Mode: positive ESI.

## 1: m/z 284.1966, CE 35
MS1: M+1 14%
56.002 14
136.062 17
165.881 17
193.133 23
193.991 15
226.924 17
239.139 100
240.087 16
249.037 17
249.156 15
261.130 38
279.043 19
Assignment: Tentative composition C14H26N3O3+. This scan alone may not settle the call. Eluted at 8.5 min.

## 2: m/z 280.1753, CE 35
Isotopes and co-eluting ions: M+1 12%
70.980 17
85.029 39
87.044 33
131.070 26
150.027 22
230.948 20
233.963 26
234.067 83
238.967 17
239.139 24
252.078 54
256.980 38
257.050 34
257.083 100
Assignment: Fragments with one fitting formula: 131.070 C6H11O3+, 87.044 C4H7O2+. Eluted at 8.5 min.

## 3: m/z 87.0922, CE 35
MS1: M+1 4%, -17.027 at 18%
70.066 100 C4H8N+ loss of NH3
87.092 22 precursor
Assignment: C4H11N2+; most likely C4H10N2 as [M+H]+. No structure assigned. Estimated probability 0.85. Eluted at 8.5 min.
Chance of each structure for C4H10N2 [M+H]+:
- 2-methylprop-1-ene-1,1-diamine, CC(C)=C(N)N: 11%
- 1-imino-2-methylpropan-2-amine, CC(C)(N)C=N: 4%
- but-3-ene-1,1-diamine, C=CCC(N)N: 4%
- 2-(methylideneamino)propan-2-amine, C=NC(C)(C)N: 4%
- pyrrolidin-3-amine, NC1CCNC1: 3%
- something else: 74%

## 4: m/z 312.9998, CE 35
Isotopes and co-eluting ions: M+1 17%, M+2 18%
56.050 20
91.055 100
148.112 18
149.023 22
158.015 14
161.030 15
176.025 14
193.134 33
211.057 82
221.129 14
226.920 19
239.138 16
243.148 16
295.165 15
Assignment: Fragments with one fitting formula: 149.023 C8H5O3+, 91.055 C7H7+. Commonly read as 149.023 (phthalate), 91.055 (benzyl or tropylium), though other structures fit. Eluted at 8.5 min.

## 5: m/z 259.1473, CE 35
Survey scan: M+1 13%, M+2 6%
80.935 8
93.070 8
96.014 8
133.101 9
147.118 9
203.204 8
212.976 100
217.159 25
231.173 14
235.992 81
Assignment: Fragments with one fitting formula: 93.070 C7H9+. Eluted at 8.5 min.

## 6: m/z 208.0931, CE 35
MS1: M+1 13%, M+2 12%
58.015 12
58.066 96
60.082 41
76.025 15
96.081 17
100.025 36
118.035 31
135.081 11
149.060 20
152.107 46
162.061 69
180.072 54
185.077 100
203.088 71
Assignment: Fragments with one fitting formula: 135.081 C9H11O+, 96.081 C6H10N+. Eluted at 8.5 min.

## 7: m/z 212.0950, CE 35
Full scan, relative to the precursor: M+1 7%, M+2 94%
58.066 1 C3H8N+ loss of C4H10O4S
59.050 1 C3H7O+ loss of C4H11NO3S
72.081 5 C4H10N+ loss of C3H8O4S
90.092 9 C4H12NO+ loss of C3H6O3S
123.011 8 C3H7O3S+ loss of C4H11NO
168.069 3 C5H14NO3S+ loss of C2H4O
212.095 100 precursor
Assignment: Ion formula C7H18NO4S+; adduct and structure open. Estimated probability 1.00. Eluted at 8.5 min.
Chance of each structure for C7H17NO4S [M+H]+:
- C[N+](C)(CCO)CCCS(=O)(=O)[O-]: 30%
- something else: 70%

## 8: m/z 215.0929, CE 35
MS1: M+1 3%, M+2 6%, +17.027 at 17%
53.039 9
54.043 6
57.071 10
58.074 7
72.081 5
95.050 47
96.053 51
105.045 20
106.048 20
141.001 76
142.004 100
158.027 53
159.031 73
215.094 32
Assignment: Precursor loses C4H8 to 159.031. Fragments with one fitting formula: 105.045 C6H5N2+, 95.050 C6H7O+, 72.081 C4H10N+. Eluted at 8.5 min.

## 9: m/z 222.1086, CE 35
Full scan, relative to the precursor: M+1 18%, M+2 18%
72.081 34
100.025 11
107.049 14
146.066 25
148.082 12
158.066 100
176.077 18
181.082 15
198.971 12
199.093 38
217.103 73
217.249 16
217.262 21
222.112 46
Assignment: No confident match or formula. Eluted at 8.6 min.

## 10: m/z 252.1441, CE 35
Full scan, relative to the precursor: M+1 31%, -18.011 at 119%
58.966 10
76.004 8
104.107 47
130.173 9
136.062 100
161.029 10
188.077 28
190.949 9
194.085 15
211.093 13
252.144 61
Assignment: Fragments with one fitting formula: 136.062 C5H6N5+, 104.107 C5H14NO+. Commonly read as 136.062 (protonated adenine), 104.107 (choline), though other structures fit. Eluted at 8.6 min.

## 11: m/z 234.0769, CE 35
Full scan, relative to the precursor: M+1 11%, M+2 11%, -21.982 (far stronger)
57.071 5 C4H9+ loss of C3H8NNaO4S
87.045 11 C4H7O2+ loss of C3H10NNaO2S
112.074 22 C4H11NNaO+ loss of C3H6O3S
120.124 3
144.993 73 C3H6NaO3S+ loss of C4H11NO
178.123 14
184.959 3
186.019 7
186.185 3
187.883 12
209.024 3
210.899 14
218.154 5
234.077 100 precursor
Assignment: [M+Na]+ of C7H17NO4S; best candidate, uncertain: C[N+](C)(CCO)CCCS(=O)(=O)[O-]. Estimated probability 0.53. Eluted at 8.6 min.
Chance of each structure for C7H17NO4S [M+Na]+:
- C[N+](C)(CCO)CCCS(=O)(=O)[O-]: 53%
- something else: 47%

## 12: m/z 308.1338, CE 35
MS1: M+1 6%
68.071 14
74.097 16 C4H12N+
87.045 100 C4H7O2+
88.866 12
140.158 13
150.991 13
214.972 40
262.045 24
264.016 23
Assignment: Tentative composition C12H22NO8+. Estimated probability 0.65. Eluted at 8.6 min.

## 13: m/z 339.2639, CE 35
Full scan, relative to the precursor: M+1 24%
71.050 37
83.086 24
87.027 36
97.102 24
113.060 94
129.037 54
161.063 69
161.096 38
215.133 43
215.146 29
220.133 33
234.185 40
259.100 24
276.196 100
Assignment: Fragments with one fitting formula: 113.060 C6H9O2+, 97.102 C7H13+, 83.086 C6H11+. Eluted at 8.6 min.

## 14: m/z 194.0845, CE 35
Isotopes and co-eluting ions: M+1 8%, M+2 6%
58.066 5 C3H8N+ loss of C4H8O3S
71.074 6
72.081 63 C4H10N+ loss of C3H6O3S
123.011 22 C3H7O3S+ loss of C4H9N
135.044 16
141.022 3
147.080 5
194.085 100 precursor
Assignment: Tentative composition C7H16NO3S+. Estimated probability 0.77. Eluted at 8.7 min.

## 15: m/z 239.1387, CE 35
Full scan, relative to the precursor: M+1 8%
56.050 16 C3H6N+ loss of C9H13NO3
148.112 9 C10H14N+ loss of C2H5NO3
165.139 15 C10H17N2+ loss of C2H2O3
166.123 9 C10H16NO+ loss of C2H3NO2
176.107 15 C11H14NO+ loss of CH5NO2
192.990 23
193.134 87 C11H17N2O+ loss of CH2O2
211.000 21
212.128 16 C11H18NO3+ loss of HCN
215.972 12
216.006 12
221.128 26 C12H17N2O2+ loss of H2O
234.016 13
239.139 100 precursor
Assignment: Tentative composition C12H19N2O3+. Estimated probability 0.71. Eluted at 8.7 min.

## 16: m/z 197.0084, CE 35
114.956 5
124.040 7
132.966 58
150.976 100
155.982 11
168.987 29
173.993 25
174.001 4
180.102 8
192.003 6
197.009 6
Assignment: Reads as inorganic or metal-containing ion. Estimated probability 0.80. Eluted at 8.7 min.

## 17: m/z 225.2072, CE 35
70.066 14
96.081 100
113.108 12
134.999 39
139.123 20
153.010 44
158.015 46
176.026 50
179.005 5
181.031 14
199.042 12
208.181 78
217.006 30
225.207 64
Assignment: Ion formula C12H25N4+; adduct and structure open. This scan alone may not settle the call. The spectrum may be mixed. Eluted at 8.7 min.

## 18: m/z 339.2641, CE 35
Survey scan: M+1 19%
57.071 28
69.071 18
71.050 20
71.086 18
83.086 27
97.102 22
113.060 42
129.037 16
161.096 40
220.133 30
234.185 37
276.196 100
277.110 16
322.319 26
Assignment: Fragments with one fitting formula: 161.096 C11H13O+, 113.060 C6H9O2+, 97.102 C7H13+, 83.086 C6H11+, 71.086 C5H11+, 71.050 C4H7O+, 69.071 C5H9+. Eluted at 8.8 min.

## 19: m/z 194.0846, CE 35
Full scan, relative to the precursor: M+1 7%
58.066 6 C3H8N+ loss of C4H8O3S
59.050 3 C3H7O+ loss of C4H9NO2S
71.074 7
72.081 61 C4H10N+ loss of C3H6O3S
123.011 20 C3H7O3S+ loss of C4H9N
135.044 19
141.022 3
147.080 4
194.085 100 precursor
Assignment: Tentative composition C7H16NO3S+. Estimated probability 0.77. Eluted at 8.9 min.

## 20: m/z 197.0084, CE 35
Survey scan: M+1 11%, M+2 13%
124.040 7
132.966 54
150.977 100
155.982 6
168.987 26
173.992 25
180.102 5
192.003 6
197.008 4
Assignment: Reads as inorganic or metal-containing ion. Estimated probability 0.80. Eluted at 8.9 min.

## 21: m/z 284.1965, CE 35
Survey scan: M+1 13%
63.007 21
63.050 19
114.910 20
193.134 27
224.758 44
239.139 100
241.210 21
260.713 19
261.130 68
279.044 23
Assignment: Precursor loses C2H7N to 239.139, C3H9NO2 to 193.134. Eluted at 8.9 min.

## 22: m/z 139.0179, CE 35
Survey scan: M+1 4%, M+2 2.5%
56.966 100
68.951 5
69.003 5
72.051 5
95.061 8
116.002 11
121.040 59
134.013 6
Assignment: Likely calcium adduct ion: CaC4H7N2O+. Estimated probability 0.92. Eluted at 8.9 min.

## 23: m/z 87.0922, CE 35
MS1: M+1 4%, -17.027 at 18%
70.066 100 C4H8N+ loss of NH3
87.092 24 precursor
Assignment: C4H11N2+; most likely C4H10N2 as [M+H]+. No structure assigned. Estimated probability 0.85. Eluted at 8.9 min.
Chance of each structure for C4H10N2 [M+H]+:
- 2-methylprop-1-ene-1,1-diamine, CC(C)=C(N)N: 11%
- 1-imino-2-methylpropan-2-amine, CC(C)(N)C=N: 4%
- but-3-ene-1,1-diamine, C=CCC(N)N: 4%
- 2-(methylideneamino)propan-2-amine, C=NC(C)(C)N: 4%
- pyrrolidin-3-amine, NC1CCNC1: 3%
- something else: 74%

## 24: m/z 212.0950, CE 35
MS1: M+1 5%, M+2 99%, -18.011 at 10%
58.066 1 C3H8N+ loss of C4H10O4S
59.050 1 C3H7O+ loss of C4H11NO3S
72.081 5 C4H10N+ loss of C3H8O4S
90.092 10 C4H12NO+ loss of C3H6O3S
123.011 8 C3H7O3S+ loss of C4H11NO
168.069 4 C5H14NO3S+ loss of C2H4O
212.095 100 precursor
Assignment: Ion formula C7H18NO4S+; adduct and structure open. Likely class: Organic sulfonic acids and derivatives. Estimated probability 1.00. Eluted at 8.9 min.
Chance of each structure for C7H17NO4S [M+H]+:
- C[N+](C)(CCO)CCCS(=O)(=O)[O-]: 30%
- something else: 70%

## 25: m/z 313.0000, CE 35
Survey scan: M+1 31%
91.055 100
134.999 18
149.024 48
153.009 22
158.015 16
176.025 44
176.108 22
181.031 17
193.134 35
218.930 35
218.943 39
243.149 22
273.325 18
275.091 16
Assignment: Fragments with one fitting formula: 91.055 C7H7+. Commonly read as 91.055 (benzyl or tropylium), though other structures fit. Eluted at 9.0 min.

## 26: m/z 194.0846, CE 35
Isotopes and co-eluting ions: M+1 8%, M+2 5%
58.066 4 C3H8N+ loss of C4H8O3S
71.074 6
72.082 64 C4H10N+ loss of C3H6O3S
123.011 19 C3H7O3S+ loss of C4H9N
135.044 18
141.022 3
147.080 3
148.039 5
194.085 100 precursor
Assignment: Tentative composition C7H16NO3S+. Estimated probability 0.77. Eluted at 9.0 min.

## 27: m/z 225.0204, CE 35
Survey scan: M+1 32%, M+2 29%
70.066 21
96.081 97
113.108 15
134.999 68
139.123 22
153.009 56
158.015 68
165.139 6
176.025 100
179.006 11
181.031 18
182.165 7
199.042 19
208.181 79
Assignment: Precursor loses CO2 to 181.031. Eluted at 9.1 min.

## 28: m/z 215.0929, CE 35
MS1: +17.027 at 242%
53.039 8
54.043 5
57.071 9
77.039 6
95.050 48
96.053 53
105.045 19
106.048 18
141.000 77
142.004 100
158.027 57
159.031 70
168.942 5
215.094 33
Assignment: Precursor loses C4H8 to 159.031. Fragments with one fitting formula: 105.045 C6H5N2+, 95.050 C6H7O+, 77.039 C6H5+. Eluted at 9.1 min.

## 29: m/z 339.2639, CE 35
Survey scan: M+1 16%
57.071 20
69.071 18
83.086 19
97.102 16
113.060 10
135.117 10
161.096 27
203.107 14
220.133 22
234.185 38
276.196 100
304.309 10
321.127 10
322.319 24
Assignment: Fragments with one fitting formula: 161.096 C11H13O+, 113.060 C6H9O2+, 97.102 C7H13+, 83.086 C6H11+, 69.071 C5H9+. Eluted at 9.1 min.

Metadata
Instrument: Q Exactive
Study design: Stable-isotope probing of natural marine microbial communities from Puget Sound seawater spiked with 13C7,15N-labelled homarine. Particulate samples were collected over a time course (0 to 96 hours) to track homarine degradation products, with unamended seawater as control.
Method: HILIC positive mode DDA
Run type: standard
Material: standard mix of compounds in water
Run details: chromatography: HILIC; SeQuant ZIC- pHILIC (150 x 2.1mm,5um); sample source: Standards
Title: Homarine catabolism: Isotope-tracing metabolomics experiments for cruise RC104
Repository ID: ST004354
